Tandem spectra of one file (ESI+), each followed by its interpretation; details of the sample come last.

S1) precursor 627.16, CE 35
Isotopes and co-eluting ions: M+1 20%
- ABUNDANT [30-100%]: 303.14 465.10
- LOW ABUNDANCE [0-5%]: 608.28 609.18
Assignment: Ion formula probably C27H31O17+. Estimated probability 0.55. Eluted at 997 s.
Chance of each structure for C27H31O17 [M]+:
  Delphinidin 3,5-diglucoside, OCC1OC(Oc2cc3c(OC4OC(CO)C(O)C(O)C4O)cc(O)cc3[o+]c2-c2cc(O)c(O)c(O)c2)C(O)C(O)C1O: 0.16
  something else: 0.84

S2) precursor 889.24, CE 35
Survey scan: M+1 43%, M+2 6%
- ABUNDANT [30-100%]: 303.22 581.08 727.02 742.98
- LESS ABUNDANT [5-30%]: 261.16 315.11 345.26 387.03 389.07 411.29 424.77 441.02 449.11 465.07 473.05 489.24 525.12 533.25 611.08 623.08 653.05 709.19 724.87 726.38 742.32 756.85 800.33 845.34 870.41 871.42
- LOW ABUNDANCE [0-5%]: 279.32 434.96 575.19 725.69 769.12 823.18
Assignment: Ion formula probably C41H45O22+. Eluted at 1302 s.

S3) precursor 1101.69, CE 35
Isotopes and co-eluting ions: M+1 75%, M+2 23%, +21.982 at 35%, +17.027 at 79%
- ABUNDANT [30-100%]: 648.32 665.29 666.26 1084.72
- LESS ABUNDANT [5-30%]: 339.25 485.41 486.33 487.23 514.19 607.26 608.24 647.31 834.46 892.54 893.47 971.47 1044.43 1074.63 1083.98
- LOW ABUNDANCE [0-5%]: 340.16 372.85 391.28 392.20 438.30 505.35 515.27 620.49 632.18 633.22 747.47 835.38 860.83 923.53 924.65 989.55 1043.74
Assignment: [M+H]+ of C60H92N8O11; a weak lead is Aureobasidin A, CCC(C)C1NC(=O)C2CCCN2C(=O)C(Cc2ccccc2)N(C)C(=O)C(Cc2ccccc2)NC(=O)C(C(C)C)N(C)C(=O)C(C(C)CC)OC(=O)C(C(C)(C)O)N(C)C(=O)C(CC(C)C)NC(=O)C(C(C)C)N(C)C1=O or something close to it. Estimated probability 0.59. Eluted at 1459 s.
Chance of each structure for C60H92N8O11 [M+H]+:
  Aureobasidin A, CCC(C)C1NC(=O)C2CCCN2C(=O)C(Cc2ccccc2)N(C)C(=O)C(Cc2ccccc2)NC(=O)C(C(C)C)N(C)C(=O)C(C(C)CC)OC(=O)C(C(C)(C)O)N(C)C(=O)C(CC(C)C)NC(=O)C(C(C)C)N(C)C1=O: 0.59
  something else: 0.41

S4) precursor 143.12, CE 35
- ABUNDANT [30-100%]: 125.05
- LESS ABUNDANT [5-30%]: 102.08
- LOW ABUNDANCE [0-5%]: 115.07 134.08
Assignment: Ion formula probably C7H15N2O+. Eluted at 1595 s.

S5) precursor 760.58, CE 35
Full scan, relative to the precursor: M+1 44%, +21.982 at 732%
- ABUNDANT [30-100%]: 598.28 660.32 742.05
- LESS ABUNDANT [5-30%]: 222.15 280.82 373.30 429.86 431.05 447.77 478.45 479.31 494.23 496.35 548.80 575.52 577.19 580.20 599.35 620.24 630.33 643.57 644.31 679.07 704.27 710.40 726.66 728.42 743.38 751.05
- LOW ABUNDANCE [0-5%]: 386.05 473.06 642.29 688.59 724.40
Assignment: Ion formula probably C42H83NO8P+. Eluted at 1871 s.

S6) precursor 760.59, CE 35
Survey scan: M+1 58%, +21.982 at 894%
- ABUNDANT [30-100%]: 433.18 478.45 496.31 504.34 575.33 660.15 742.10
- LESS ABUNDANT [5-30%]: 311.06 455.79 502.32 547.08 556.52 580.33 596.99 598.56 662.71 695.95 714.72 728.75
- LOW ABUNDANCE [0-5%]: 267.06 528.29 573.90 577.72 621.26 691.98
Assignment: Ion formula probably C42H83NO8P+. Eluted at 1912 s.

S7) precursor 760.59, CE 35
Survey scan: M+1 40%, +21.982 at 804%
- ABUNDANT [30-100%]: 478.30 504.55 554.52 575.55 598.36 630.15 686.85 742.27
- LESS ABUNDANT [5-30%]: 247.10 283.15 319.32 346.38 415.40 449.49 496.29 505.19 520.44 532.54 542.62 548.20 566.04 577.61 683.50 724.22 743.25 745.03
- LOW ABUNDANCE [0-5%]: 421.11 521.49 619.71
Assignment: Ion formula probably C42H83NO8P+. A better scan would help confirm this. Eluted at 1971 s.

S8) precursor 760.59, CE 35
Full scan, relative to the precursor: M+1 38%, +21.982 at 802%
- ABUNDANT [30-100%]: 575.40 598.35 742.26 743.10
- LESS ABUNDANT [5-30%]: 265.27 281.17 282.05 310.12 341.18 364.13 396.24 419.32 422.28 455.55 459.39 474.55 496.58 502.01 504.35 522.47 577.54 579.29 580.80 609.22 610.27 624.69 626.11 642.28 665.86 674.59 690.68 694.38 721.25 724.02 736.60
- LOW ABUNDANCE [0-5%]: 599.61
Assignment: Ion formula probably C42H83NO8P+. Eluted at 1993 s.

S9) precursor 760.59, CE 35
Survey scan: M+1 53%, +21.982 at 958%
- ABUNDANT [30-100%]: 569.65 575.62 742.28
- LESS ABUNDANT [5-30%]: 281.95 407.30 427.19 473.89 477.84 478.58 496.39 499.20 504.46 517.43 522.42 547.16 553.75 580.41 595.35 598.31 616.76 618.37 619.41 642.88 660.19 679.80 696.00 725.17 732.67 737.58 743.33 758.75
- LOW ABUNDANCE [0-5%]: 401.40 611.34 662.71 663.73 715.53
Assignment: Ion formula probably C42H83NO8P+. A better scan would help confirm this. Eluted at 2106 s.

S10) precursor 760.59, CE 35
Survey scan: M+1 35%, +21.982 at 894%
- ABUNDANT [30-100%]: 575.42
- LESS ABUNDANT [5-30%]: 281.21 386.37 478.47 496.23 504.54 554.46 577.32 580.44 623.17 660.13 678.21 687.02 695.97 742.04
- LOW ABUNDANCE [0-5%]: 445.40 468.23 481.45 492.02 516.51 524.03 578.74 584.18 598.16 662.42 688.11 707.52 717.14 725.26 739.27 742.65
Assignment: Ion formula probably C42H83NO8P+. Eluted at 2131 s.

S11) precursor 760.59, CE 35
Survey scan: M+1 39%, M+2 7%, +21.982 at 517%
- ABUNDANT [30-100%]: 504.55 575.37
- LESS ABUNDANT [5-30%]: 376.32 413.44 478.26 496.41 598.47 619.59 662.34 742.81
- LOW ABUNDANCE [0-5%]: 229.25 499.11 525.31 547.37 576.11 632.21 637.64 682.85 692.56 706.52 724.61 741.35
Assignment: Tentatively the lipid PE 37:1 (C42H82NO8P, [M+H]+). A better scan would help confirm this. Estimated probability 0.69. Eluted at 2392 s.

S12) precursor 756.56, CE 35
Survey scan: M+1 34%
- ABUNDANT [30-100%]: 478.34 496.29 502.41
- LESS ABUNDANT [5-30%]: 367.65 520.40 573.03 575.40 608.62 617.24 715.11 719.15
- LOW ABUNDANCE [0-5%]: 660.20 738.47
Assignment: Ion formula probably C42H79NO8P+. A better scan would help confirm this. Eluted at 2675 s.

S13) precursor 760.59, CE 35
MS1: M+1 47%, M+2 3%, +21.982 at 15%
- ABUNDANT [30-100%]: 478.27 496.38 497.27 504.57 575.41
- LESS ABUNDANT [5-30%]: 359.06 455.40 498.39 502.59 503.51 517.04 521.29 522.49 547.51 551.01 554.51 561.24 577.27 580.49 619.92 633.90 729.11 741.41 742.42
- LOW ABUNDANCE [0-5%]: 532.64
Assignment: Ion formula probably C42H83NO8P+. A better scan would help confirm this. Eluted at 2766 s.

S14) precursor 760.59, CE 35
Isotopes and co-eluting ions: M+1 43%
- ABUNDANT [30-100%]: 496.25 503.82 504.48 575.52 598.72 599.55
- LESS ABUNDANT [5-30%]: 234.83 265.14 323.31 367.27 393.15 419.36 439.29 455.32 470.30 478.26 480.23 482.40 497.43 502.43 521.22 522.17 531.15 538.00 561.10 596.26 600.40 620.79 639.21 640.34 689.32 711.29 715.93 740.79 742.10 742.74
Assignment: Ion formula probably C42H83NO8P+. Eluted at 2873 s.

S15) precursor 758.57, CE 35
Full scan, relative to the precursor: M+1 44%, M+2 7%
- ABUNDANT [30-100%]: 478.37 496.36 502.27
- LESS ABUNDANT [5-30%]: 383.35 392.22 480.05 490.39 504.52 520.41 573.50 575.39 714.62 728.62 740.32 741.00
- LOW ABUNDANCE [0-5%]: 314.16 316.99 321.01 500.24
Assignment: [M+H]+ of C42H80NO8P; a weak lead is CCCCCCCCC=CCCCCCCCC(=O)OCC(COP(=O)(O)OCCNC)OC(=O)CCCCCCCC=CCCCCCCCC or something close to it. Eluted at 2903 s.

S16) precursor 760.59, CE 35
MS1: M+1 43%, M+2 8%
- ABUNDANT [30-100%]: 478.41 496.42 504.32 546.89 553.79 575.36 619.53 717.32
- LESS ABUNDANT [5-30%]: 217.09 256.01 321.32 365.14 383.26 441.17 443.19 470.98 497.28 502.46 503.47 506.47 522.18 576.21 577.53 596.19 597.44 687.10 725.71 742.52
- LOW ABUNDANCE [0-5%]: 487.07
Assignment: Ion formula probably C42H83NO8P+. A better scan would help confirm this. Eluted at 3013 s.

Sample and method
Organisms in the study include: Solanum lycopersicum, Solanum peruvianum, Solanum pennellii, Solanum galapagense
Mass spectrometer: LTQ-FT (Thermo Fisher Scientific)
Sample metadata: tissue: fruit; cultivar: Micro-Tom; organism: Solanum lycopersicum
Title: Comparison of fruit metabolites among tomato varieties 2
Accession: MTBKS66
